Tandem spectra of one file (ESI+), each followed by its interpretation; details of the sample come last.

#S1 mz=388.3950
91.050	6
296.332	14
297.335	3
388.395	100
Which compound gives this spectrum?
Tentatively N-Benzyldimethylstearyl ammonium, CCCCCCCCCCCCCCCCCC[N+](C)(C)Cc1ccccc1 or a related isomer (C27H50N, [M]+). Estimated probability 0.65. Retention 7.4 min.
Possible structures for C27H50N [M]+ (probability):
- 0.65 N-Benzyldimethylstearyl ammonium, CCCCCCCCCCCCCCCCCC[N+](C)(C)Cc1ccccc1
- 0.35 not listed

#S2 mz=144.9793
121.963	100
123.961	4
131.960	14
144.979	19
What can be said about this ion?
Likely inorganic or metal-containing ion. A better scan would help confirm this. Estimated probability 0.63. Retention 7.5 min.

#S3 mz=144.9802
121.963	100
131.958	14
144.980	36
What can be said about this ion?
Likely inorganic or metal-containing ion. A better scan would help confirm this. Estimated probability 0.68. Retention 7.5 min.

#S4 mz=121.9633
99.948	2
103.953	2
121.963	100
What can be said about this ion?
Likely inorganic or metal-containing ion. A better scan would help confirm this. Estimated probability 0.78. Retention 7.5 min.

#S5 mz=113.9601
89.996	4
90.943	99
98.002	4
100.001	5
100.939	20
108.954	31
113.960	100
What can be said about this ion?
Likely inorganic or metal-containing ion. Estimated probability 0.80. Retention 7.5 min.

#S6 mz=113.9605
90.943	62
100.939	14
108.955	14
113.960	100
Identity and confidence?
Likely inorganic or metal-containing ion. Estimated probability 0.80. Retention 7.5 min.

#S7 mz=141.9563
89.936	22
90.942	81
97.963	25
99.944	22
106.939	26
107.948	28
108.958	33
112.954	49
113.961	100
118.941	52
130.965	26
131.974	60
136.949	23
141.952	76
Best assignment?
Likely inorganic or metal-containing ion. Estimated probability 0.80. Retention 7.5 min.

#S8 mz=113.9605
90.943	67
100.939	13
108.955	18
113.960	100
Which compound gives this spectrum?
Likely inorganic or metal-containing ion. Estimated probability 0.80. Retention 7.6 min.

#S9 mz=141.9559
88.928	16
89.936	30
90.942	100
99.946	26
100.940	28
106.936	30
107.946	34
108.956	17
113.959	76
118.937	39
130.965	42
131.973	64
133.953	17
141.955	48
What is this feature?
Likely inorganic or metal-containing ion. Estimated probability 0.80. Retention 7.6 min.

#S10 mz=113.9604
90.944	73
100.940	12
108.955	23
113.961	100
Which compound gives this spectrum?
Likely inorganic or metal-containing ion. Estimated probability 0.80. Retention 7.6 min.

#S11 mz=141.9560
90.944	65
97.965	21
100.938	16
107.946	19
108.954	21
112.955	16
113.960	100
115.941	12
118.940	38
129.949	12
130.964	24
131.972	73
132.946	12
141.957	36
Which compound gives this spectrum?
Likely inorganic or metal-containing ion. Estimated probability 0.80. Retention 7.6 min.

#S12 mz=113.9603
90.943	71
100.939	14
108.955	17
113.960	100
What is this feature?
Likely inorganic or metal-containing ion. Estimated probability 0.80. Retention 7.6 min.

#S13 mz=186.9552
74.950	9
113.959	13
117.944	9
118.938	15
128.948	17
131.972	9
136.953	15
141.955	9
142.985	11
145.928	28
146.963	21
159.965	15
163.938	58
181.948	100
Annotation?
Likely inorganic or metal-containing ion. A better scan would help confirm this. Estimated probability 0.78. Retention 7.6 min.

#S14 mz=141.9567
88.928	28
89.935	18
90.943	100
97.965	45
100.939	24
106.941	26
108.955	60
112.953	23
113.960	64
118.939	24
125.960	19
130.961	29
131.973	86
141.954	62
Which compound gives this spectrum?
Likely inorganic or metal-containing ion. Estimated probability 0.80. Retention 7.6 min.

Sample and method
Organism or sample type: Homo sapiens
Instrument: maXis
Run details: clinical group: healthy; material: skin
Study: DrugMetabolism
Repository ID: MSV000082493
